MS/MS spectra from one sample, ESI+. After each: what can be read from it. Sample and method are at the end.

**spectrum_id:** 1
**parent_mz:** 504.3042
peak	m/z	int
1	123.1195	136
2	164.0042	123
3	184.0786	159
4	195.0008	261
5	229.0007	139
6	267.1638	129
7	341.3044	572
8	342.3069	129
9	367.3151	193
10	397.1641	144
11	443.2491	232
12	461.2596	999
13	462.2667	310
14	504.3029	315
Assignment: Likely the lipid LPE 18:0 (C23H48NO7P, [M+Na]+). Observed at 9.5 min.
Peak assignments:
  504.3029 = precursor
  461.2596 = C21H43NaO7P+ loss of C2H5N
  443.2491 = C21H41NaO6P+ loss of C2H7NO
  367.3151 = C21H44NaO3+
  341.3044 = C21H41O3+
  195.0008 = C3H9NaO6P+

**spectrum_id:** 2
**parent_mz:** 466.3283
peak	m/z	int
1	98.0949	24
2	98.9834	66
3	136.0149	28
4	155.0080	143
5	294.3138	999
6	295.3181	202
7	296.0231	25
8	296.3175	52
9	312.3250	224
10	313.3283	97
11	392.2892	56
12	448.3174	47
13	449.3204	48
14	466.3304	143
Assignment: Tentatively the lipid LPE O-18:1 (C23H48NO6P, [M+H]+). This scan alone may not settle the call. Observed at 9.6 min.
Peak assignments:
  466.3304 = precursor
  448.3174 = C23H47NO5P+ loss of H2O
  392.2892 = C20H43NO4P+ loss of C3H6O2
  312.3250 = C20H42NO+
  294.3138 = C20H40N+
  98.9834 = H4O4P+

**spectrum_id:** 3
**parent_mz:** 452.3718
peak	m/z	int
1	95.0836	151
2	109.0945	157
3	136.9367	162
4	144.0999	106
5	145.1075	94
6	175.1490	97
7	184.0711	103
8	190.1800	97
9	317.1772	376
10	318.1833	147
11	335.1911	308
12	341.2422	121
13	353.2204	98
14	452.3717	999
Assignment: Best ion formula, uncertain: C27H50NO4+. This scan alone may not settle the call. Some main peaks are unassigned, so the spectrum may be mixed. Observed at 9.7 min.

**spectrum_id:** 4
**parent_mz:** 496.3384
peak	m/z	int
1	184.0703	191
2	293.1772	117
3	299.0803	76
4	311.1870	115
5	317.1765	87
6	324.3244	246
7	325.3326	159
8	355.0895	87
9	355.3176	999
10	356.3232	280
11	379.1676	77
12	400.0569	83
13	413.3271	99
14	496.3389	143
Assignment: Best ion formula, uncertain: C24H51NO7P+. Class: Glycerophospholipids. Observed at 9.8 min.
Peak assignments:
  496.3389 = precursor
  355.3176 = C22H43O3+
  324.3244 = C21H42NO+

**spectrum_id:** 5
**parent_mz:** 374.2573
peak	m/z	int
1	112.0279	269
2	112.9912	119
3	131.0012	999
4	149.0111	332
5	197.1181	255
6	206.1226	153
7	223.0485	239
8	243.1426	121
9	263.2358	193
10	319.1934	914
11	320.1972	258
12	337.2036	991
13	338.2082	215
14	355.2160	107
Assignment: Unassigned. Observed at 10.1 min.

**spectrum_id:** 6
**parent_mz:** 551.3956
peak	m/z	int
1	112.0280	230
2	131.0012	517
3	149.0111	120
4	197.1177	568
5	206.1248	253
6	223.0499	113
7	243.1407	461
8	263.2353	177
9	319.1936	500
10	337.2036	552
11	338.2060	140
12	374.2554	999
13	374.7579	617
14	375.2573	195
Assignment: Unassigned. Observed at 10.1 min.

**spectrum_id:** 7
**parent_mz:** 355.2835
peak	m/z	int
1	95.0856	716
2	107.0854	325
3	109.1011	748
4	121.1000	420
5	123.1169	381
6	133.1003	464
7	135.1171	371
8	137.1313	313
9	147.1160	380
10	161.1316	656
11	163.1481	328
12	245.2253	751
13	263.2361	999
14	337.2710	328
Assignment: C21H39O4+; most likely C21H38O4 as [M+H]+. No structure assigned. Observed at 10.2 min.
Peak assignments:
  337.2710 = C21H37O3+ loss of H2O
  263.2361 = C18H31O+ loss of C3H8O3
  245.2253 = C18H29+
  163.1481 = C12H19+
  161.1316 = C12H17+
  147.1160 = C11H15+
  137.1313 = C10H17+
  135.1171 = C10H15+
  133.1003 = C10H13+
  123.1169 = C9H15+
  121.1000 = C9H13+
  109.1011 = C8H13+
  107.0854 = C8H11+
  95.0856 = C7H11+

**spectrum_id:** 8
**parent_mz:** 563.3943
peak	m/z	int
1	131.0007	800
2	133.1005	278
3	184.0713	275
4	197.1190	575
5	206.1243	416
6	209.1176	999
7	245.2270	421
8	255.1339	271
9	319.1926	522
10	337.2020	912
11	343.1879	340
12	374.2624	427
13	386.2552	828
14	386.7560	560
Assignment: Low-mass fragments fit 133.1005 C10H13+. Observed at 10.2 min.

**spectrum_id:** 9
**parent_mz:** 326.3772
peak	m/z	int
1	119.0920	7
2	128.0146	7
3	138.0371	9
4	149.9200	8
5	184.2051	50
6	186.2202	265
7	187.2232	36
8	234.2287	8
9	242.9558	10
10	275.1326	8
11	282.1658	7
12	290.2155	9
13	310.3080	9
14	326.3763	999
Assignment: [M]+ of C22H48N; a weak lead is Didecyl-dimethylammonium, CCCCCCCCCC[N+](C)(C)CCCCCCCCCC or something close to it. Class: Organonitrogen compounds. Observed at 10.2 min.
Peak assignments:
  326.3763 = precursor
  186.2202 = C12H28N+
  184.2051 = C12H26N+
Chance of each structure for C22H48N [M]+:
  Didecyl-dimethylammonium, CCCCCCCCCC[N+](C)(C)CCCCCCCCCC, p=58%
  other, p=42%

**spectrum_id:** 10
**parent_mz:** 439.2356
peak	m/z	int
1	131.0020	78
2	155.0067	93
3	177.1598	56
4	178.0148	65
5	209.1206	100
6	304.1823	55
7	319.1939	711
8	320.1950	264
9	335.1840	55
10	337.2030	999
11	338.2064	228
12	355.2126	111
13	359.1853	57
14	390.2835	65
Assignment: Candidate ion formulas, none certain: C21H35N4O4S+ 0.11. Observed at 10.3 min.

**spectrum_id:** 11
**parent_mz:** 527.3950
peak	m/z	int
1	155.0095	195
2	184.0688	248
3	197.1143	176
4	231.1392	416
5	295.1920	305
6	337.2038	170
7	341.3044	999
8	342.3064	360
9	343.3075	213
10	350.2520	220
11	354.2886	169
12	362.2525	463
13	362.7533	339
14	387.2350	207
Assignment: No confident match or formula. Observed at 10.5 min.

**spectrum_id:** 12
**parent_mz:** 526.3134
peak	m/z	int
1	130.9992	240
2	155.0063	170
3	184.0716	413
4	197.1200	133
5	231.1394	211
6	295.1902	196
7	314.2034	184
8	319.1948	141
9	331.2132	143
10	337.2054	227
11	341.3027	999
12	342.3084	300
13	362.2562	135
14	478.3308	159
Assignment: Tentatively the lipid LPS 18:0 (C24H48NO9P, [M+H]+). Observed at 10.5 min.
Peak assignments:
  341.3027 = C21H41O3+
  197.1200 = C14H15N+•

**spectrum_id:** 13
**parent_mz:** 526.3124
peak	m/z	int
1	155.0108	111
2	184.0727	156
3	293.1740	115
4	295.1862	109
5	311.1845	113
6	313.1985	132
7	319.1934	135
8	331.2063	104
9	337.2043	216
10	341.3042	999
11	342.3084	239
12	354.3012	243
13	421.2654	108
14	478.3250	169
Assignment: Likely the lipid LPS 18:0 (C24H48NO9P, [M+H]+). Observed at 10.6 min.
Peak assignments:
  354.3012 = C21H40NO3+
  341.3042 = C21H41O3+
  313.1985 = C17H29O5+

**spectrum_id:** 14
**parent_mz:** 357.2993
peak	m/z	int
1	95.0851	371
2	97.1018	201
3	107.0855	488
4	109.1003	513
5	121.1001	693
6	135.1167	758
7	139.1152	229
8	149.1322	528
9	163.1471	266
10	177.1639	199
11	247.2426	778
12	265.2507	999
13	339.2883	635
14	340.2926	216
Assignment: C21H41O4+; most likely C21H40O4 as [M+H]+. No structure assigned. Class: Glycerolipids. Observed at 10.7 min.
Peak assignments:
  339.2883 = C21H39O3+ loss of H2O
  265.2507 = C18H33O+ loss of C3H8O3
  247.2426 = C18H31+
  177.1639 = C13H21+
  163.1471 = C12H19+
  149.1322 = C11H17+
  135.1167 = C10H15+
  121.1001 = C9H13+
  109.1003 = C8H13+
  107.0855 = C8H11+
  97.1018 = C7H13+
  95.0851 = C7H11+

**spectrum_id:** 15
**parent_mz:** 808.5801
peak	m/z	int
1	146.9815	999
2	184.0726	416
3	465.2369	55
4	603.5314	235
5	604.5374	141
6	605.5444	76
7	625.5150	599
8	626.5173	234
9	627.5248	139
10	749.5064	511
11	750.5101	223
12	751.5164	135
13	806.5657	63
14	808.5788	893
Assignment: Composition C44H84NNaO8P+; not identified further. Class: Glycerophospholipids. Observed at 10.9 min.
Peak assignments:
  808.5788 = precursor
  749.5064 = C41H75NaO8P+ loss of C3H9N
  465.2369 = C23H39NaO6P+
  146.9815 = C2H5NaO4P+

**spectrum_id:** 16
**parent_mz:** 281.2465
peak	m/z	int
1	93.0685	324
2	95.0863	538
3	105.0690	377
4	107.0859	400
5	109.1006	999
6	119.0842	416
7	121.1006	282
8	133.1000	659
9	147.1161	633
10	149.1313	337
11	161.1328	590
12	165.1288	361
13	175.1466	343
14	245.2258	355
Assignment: C18H33O2+; most likely C18H32O2 as [M+H]+. No structure assigned. Observed at 11.0 min.
Peak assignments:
  245.2258 = C18H29+ loss of 2 H2O
  149.1313 = C11H17+
  147.1161 = C11H15+
  133.1000 = C10H13+
  121.1006 = C9H13+
  119.0842 = C9H11+
  109.1006 = C8H13+
  107.0859 = C8H11+
  105.0690 = C8H9+
  93.0685 = C7H9+

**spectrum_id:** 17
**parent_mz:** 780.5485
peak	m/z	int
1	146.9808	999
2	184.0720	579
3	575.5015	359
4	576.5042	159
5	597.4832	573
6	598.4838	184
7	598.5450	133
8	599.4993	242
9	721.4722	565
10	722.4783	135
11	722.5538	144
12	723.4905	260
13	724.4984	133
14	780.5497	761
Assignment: Best ion formula, uncertain: C44H79NO8P+. Observed at 11.0 min.
Peak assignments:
  780.5497 = precursor
  724.4984 = C41H73O8P+•
  723.4905 = C41H72O8P+ loss of C3H7N
  599.4993 = C39H67O4+
  575.5015 = C37H67O4+

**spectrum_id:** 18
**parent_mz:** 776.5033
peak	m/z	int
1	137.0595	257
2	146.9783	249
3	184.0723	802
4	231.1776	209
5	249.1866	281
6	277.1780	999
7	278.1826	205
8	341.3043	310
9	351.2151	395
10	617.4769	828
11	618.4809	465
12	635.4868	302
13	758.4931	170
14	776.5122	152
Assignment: Best ion formula, uncertain: C40H75NO11P+. Class: Glycerophospholipids. Observed at 11.1 min.
Peak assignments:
  776.5122 = precursor
  758.4931 = C40H73NO10P+ loss of H2O
  635.4868 = C38H67O7+
  618.4809 = C34H69NO6P+
  617.4769 = C38H65O6+
  351.2151 = C20H31O5+
  341.3043 = C21H41O3+
  277.1780 = C17H25O3+
  146.9783 = C3HNO6+•
  137.0595 = C8H9O2+

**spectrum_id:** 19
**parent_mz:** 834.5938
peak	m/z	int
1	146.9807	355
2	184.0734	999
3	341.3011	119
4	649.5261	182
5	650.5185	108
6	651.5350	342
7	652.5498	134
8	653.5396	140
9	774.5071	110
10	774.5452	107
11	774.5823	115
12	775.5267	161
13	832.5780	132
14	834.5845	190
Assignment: Tentatively the lipid PC 40:6 (C48H84NO8P, [M+H]+). Observed at 11.2 min.
Peak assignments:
  775.5267 = C45H76O8P+ loss of C3H9N
  774.5452 = C45H77NO7P+ loss of C3H8O
  649.5261 = C40H74O4P+

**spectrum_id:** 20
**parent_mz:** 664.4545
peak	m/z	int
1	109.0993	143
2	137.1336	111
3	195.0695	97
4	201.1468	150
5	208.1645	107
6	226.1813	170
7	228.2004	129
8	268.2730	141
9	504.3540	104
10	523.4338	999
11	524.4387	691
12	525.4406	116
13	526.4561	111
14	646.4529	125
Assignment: Tentatively the lipid PS O-28:1 (C34H66NO9P, [M+H]+). Observed at 11.2 min.
Peak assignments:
  524.4387 = C28H63NO5P+
  523.4338 = C32H59O5+
  201.1468 = C11H21O3+

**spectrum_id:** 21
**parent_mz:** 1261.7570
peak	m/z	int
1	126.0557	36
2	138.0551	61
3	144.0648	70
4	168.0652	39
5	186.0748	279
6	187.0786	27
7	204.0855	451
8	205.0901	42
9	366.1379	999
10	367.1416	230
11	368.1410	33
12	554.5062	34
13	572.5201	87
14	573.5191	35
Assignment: Low-mass fragments fit 144.0648 C6H10NO3+, 138.0551 C7H8NO2+. Observed at 11.2 min.

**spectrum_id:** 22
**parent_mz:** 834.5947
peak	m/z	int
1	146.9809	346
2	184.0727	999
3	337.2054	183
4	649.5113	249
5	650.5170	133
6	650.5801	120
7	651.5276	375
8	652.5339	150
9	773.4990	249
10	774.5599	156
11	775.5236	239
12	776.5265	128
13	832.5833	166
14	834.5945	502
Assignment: Tentatively the lipid PC 40:6 (C48H84NO8P, [M+H]+). This scan alone may not settle the call. Observed at 11.3 min.
Peak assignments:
  834.5945 = precursor
  775.5236 = C45H76O8P+ loss of C3H9N
  649.5113 = C36H74O7P+

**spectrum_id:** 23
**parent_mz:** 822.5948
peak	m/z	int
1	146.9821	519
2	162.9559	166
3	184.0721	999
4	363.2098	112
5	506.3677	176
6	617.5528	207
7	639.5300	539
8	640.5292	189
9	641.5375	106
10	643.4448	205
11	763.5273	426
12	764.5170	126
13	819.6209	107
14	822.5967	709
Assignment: Best ion formula, uncertain: C45H86NNaO8P+. Class: Glycerophospholipids. Observed at 11.3 min.
Peak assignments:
  822.5967 = precursor
  764.5170 = C41H76NNaO8P+ loss of C4H10
  146.9821 = C2H5NaO4P+

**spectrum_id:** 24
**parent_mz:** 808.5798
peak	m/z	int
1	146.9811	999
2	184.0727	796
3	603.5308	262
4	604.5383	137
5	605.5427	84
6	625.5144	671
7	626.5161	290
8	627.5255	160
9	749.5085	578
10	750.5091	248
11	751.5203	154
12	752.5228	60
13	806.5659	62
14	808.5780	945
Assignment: Best ion formula, uncertain: C46H83NO8P+. This scan alone may not settle the call. Observed at 11.5 min.
Peak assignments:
  808.5780 = precursor
  751.5203 = C43H76O8P+ loss of C3H7N
  749.5085 = C43H74O8P+ loss of C3H9N
  604.5383 = C35H75NO4P+
  603.5308 = C39H71O4+

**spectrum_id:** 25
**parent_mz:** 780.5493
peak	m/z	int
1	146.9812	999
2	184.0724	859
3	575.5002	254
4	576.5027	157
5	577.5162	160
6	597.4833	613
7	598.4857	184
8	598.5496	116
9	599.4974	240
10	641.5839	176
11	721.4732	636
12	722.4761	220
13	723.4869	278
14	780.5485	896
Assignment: Tentatively the lipid PC 34:2 (C42H80NO8P, [M+Na]+). Observed at 11.5 min.
Peak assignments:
  780.5485 = precursor
  723.4869 = C39H73NaO8P+ loss of C3H7N
  721.4732 = C39H71NaO8P+ loss of C3H9N
  641.5839 = C41H78NaO3+
  146.9812 = C2H5NaO4P+

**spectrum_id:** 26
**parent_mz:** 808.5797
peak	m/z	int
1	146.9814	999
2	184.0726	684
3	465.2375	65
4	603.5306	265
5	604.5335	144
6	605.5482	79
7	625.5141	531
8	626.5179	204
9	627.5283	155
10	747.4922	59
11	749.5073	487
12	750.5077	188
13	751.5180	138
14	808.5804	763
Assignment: C44H84NNaO8P+; most likely C44H84NO8P as [M+Na]+. No structure assigned. This scan alone may not settle the call. Observed at 11.5 min.
Peak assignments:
  808.5804 = precursor
  751.5180 = C41H77NaO8P+ loss of C3H7N
  749.5073 = C41H75NaO8P+ loss of C3H9N
  465.2375 = C23H39NaO6P+
  146.9814 = C2H5NaO4P+

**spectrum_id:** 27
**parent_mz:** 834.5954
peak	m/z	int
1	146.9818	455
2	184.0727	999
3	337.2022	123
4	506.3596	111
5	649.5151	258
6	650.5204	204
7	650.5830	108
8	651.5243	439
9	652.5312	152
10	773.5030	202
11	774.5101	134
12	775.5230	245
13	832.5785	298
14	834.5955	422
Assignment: C48H85NO8P+; most likely C48H84NO8P as [M+H]+. No structure assigned. Class: Glycerophospholipids. Observed at 11.6 min.
Peak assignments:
  834.5955 = precursor
  775.5230 = C45H76O8P+ loss of C3H9N
  506.3596 = C26H53NO6P+
  337.2022 = C22H27NO2+•

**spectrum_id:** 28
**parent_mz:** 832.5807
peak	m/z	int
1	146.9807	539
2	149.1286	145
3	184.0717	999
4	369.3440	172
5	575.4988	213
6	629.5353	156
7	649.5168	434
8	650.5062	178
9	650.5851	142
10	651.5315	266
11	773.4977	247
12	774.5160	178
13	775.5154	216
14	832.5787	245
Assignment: Likely the lipid PC 40:7 (C48H82NO8P, [M+H]+). Observed at 11.6 min.
Peak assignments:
  832.5787 = precursor
  775.5154 = C44H74NO8P+•
  774.5160 = C45H75O8P+•
  575.4988 = C37H67O4+

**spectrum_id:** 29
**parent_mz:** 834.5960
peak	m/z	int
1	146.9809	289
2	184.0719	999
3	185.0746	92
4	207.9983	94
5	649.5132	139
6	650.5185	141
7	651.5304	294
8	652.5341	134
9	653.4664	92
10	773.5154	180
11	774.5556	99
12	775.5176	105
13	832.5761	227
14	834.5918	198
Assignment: C48H85NO8P+; most likely C48H84NO8P as [M+H]+. No structure assigned. Class: Glycerophospholipids. Observed at 11.7 min.

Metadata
Sample origin: Mus musculus
Mass spectrometer: maXis
Preparation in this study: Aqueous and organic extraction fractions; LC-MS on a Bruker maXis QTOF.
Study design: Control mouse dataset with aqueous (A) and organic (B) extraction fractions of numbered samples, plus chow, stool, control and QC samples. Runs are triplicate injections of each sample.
Run details: extract: aqueous
Study: Mouse dataset
Tags: Mouse
